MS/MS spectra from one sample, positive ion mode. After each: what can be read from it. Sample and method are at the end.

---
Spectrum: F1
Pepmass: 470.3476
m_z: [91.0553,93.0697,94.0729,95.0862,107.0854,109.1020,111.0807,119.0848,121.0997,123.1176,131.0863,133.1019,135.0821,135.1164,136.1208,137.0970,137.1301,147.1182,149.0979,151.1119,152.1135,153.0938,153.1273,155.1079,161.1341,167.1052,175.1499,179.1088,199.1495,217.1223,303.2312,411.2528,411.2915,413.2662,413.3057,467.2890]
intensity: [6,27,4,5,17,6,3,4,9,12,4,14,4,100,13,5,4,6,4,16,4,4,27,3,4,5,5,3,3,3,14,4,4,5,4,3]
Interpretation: Ion C26H48NO6+, likely [M+NH4]+ of C26H44O6; structure open. Confidence 0.82. RT = 7.3 min.
Peaks:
147.1182: C11H15+
137.0970: C9H13O+
109.1020: C8H13+
107.0854: C8H11+
95.0862: C7H11+
93.0697: C7H9+
91.0553: C7H7+

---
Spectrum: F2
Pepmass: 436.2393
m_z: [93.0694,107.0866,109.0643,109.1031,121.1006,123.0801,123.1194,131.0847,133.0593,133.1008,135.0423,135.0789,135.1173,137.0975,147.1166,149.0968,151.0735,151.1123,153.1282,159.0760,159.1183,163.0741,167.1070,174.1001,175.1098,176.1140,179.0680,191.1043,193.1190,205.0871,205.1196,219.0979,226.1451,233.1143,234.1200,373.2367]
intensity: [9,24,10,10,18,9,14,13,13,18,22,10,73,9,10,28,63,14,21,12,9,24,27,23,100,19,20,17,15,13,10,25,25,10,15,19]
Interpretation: Small ions: 149.0968 C10H13O+, 147.1166 C11H15+, 107.0866 C8H11+, 93.0694 C7H9+. RT = 7.1 min

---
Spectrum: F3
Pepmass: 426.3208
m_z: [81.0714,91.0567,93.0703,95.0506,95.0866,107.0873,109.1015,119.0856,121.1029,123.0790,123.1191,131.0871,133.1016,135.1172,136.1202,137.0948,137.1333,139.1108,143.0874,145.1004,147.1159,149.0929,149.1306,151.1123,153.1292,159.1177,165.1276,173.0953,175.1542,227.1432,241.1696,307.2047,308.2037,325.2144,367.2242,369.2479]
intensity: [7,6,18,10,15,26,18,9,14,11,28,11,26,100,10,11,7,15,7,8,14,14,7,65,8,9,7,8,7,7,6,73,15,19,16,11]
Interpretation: Tentative composition C24H44NO5+. RT = 7.4 min

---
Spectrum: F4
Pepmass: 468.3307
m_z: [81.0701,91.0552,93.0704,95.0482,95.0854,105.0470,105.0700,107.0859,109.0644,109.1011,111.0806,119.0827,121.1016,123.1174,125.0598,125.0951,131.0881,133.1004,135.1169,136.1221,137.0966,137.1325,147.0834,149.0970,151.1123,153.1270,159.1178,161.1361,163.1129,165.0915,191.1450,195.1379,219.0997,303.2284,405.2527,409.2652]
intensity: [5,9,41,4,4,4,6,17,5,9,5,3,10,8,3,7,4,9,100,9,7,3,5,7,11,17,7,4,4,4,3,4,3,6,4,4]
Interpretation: Tentative composition C24H47NNaO6+. This ion alone may not settle the call. Confidence 0.62. RT = 7.3 min.
Peaks:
165.0915: C10H13O2+
159.1178: C12H15+
149.0970: C10H13O+
137.0966: C9H13O+
111.0806: C7H11O+
109.1011: C8H13+
109.0644: C7H9O+
107.0859: C8H11+
105.0700: C8H9+
95.0854: C7H11+
93.0704: C7H9+
91.0552: C7H7+
81.0701: C6H9+

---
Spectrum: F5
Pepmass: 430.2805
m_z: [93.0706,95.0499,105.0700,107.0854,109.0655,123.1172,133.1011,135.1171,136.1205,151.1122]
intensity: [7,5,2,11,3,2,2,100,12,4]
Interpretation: Ion C22H40NO7+, likely [M+NH4]+ of C22H36O7; structure open. Likely class: Prenol lipids. Confidence 0.87. RT = 7.0 min.
Peaks:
107.0854: C8H11+
95.0499: C6H7O+
93.0706: C7H9+

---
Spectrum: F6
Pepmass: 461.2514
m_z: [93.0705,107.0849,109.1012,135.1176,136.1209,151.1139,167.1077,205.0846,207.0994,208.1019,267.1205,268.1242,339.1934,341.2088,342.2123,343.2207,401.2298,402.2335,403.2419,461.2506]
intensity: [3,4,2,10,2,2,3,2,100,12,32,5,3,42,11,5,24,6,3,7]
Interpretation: Ion C24H38NaO7+, likely [M+Na]+ of C24H38O7; structure open. This ion alone may not settle the call. Confidence 0.75. RT = 7.0 min.
Peaks:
461.2506: precursor
401.2298: C22H34NaO5+ (loss of C2H4O2)
341.2088: C20H30NaO3+
267.1205: C12H20NaO5+
207.0994: C10H16NaO3+
107.0849: C8H11+

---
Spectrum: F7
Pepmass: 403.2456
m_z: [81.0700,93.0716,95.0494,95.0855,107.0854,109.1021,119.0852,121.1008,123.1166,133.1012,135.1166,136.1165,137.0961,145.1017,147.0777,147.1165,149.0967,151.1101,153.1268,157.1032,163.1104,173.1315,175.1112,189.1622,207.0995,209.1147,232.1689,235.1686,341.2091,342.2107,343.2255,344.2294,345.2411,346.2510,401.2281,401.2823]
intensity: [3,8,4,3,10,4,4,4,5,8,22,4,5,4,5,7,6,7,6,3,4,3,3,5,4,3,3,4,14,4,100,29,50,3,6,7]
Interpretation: Ion C22H36NaO5+, likely [M+Na]+ of C22H36O5; structure open. Likely class: Prenol lipids. Confidence 0.84. RT = 7.1 min.
Peaks:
345.2411: C20H34NaO3+ (loss of C2H2O2)
343.2255: C20H32NaO3+ (loss of C2H4O2)
341.2091: C20H30NaO3+ (loss of C2H6O2)
149.0967: C10H13O+
147.1165: C11H15+
147.0777: C8H12NaO+
145.1017: C11H13+
137.0961: C9H13O+
107.0854: C8H11+

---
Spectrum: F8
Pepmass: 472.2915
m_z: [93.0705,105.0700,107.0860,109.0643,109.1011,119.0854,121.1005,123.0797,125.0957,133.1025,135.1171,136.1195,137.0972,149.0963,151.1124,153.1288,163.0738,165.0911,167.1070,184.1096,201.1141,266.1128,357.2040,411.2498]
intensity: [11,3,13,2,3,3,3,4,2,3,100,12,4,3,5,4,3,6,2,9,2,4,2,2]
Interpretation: Ion C24H42NO8+, likely [M+NH4]+ of C24H38O8; structure open. Confidence 0.85. RT = 6.9 min.
Peaks:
165.0911: C10H13O2+
107.0860: C8H11+
93.0705: C7H9+

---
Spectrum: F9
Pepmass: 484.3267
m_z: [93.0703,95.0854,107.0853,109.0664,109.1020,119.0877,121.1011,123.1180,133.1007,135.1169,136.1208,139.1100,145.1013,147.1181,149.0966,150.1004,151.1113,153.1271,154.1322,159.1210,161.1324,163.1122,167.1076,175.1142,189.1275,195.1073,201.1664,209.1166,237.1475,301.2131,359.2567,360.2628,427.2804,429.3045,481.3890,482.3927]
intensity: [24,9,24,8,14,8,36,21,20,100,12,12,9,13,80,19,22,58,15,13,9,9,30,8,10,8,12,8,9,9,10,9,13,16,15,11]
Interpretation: Tentative composition C26H46NO7+. Confidence 0.66. RT = 6.8 min.
Peaks:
189.1275: C13H17O+
167.1076: C10H15O2+
163.1122: C11H15O+
161.1324: C12H17+
149.0966: C10H13O+
147.1181: C11H15+
145.1013: C11H13+
109.1020: C8H13+
107.0853: C8H11+
95.0854: C7H11+
93.0703: C7H9+

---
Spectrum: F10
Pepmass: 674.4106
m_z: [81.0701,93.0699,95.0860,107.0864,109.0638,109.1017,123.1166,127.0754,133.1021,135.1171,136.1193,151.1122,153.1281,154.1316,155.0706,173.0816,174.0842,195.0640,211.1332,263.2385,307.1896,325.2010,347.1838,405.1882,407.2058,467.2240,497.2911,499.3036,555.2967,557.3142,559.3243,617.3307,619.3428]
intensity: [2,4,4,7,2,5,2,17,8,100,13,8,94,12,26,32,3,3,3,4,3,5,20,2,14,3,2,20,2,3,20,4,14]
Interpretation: Tentative composition C34H60NO12+. Confidence 0.63. RT = 6.7 min.
Peaks:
325.2010: C18H29O5+
173.0816: C8H13O4+
155.0706: C8H11O3+
127.0754: C7H11O2+
109.1017: C8H13+
107.0864: C8H11+
95.0860: C7H11+

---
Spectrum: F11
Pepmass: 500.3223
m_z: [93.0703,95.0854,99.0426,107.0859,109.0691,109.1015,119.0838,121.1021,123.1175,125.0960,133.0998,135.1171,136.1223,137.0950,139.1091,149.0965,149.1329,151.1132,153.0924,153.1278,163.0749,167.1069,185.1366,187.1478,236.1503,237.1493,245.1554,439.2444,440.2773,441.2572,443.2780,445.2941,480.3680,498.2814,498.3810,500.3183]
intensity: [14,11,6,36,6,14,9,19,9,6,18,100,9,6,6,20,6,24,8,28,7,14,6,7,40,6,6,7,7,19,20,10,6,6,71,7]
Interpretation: Small ions: 149.1329 C11H17+, 149.0965 C10H13O+, 109.1015 C8H13+, 107.0859 C8H11+, 95.0854 C7H11+, 93.0703 C7H9+. RT = 7.2 min

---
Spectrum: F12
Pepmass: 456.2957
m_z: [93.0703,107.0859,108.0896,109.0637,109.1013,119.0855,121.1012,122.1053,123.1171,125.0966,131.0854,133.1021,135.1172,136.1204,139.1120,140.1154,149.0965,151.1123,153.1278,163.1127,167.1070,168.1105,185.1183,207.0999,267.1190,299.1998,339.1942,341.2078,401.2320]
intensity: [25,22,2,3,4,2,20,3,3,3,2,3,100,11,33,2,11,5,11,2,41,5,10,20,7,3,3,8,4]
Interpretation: Ion C24H42NO7+, likely [M+NH4]+ of C24H38O7; structure open. Confidence 0.80. RT = 7.0 min.
Peaks:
185.1183: C10H17O3+
167.1070: C10H15O2+
149.0965: C10H13O+
139.1120: C9H15O+
107.0859: C8H11+
93.0703: C7H9+

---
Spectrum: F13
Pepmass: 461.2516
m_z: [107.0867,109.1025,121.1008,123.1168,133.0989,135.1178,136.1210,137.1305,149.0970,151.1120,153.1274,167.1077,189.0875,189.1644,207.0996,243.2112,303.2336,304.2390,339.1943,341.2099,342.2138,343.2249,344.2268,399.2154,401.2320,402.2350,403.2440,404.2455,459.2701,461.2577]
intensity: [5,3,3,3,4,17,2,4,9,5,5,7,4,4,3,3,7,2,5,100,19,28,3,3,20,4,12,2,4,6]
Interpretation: Ion C24H38NaO7+, likely [M+Na]+ of C24H38O7; structure open. Likely class: Prenol lipids. Confidence 0.88. RT = 6.7 min.
Peaks:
461.2577: precursor
401.2320: C22H34NaO5+ (loss of C2H4O2)
343.2249: C20H32NaO3+
341.2099: C20H30NaO3+
339.1943: C20H28NaO3+
303.2336: C20H31O2+
189.1644: C14H21+
167.1077: C10H15O2+
149.0970: C10H13O+
107.0867: C8H11+

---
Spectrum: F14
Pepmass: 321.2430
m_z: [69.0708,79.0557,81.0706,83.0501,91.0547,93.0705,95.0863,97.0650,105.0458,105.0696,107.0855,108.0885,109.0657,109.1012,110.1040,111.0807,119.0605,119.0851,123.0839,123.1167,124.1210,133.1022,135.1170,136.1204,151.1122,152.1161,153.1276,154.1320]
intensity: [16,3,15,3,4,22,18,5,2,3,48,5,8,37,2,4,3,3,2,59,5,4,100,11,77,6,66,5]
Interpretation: Ion C20H33O3+, likely [M+H]+ of C20H32O3; structure open. Confidence 0.80. RT = 7.5 min.
Peaks:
109.1012: C8H13+
109.0657: C7H9O+
107.0855: C8H11+
97.0650: C6H9O+
95.0863: C7H11+
93.0705: C7H9+
91.0547: C7H7+
81.0706: C6H9+
69.0708: C5H9+

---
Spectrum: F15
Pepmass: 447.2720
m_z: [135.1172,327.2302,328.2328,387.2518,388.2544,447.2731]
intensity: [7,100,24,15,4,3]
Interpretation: Ion C24H40NaO6+, likely [M+Na]+ of C24H40O6; structure open. Likely class: Prenol lipids. Confidence 0.80. RT = 7.1 min.
Peaks:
447.2731: precursor
387.2518: C22H36NaO4+ (loss of C2H4O2)
327.2302: C20H32NaO2+

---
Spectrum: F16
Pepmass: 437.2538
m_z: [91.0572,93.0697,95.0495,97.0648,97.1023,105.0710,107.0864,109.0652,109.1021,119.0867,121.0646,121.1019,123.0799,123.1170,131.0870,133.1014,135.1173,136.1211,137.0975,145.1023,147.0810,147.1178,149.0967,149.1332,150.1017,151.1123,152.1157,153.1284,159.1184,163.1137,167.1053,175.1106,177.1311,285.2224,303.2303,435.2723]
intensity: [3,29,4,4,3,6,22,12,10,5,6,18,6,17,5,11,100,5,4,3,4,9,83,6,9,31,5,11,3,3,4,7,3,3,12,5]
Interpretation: Tentative composition C24H37O7+. Confidence 0.81. RT = 7.3 min.
Peaks:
149.1332: C11H17+
149.0967: C10H13O+
147.1178: C11H15+
123.0799: C8H11O+
121.0646: C8H9O+
119.0867: C9H11+
109.1021: C8H13+
109.0652: C7H9O+
107.0864: C8H11+
105.0710: C8H9+
95.0495: C6H7O+
93.0697: C7H9+

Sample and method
Source given for the study: food metagenome
Instrument: maXis
Material: Cardamom_dried
Method: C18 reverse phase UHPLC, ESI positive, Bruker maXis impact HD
Setting: solid material, frozen
Extract: ethanol-water (19:1)
Food category: food_source_plant
Data set: GFOP - Food - Beverage - Data set 1
Repository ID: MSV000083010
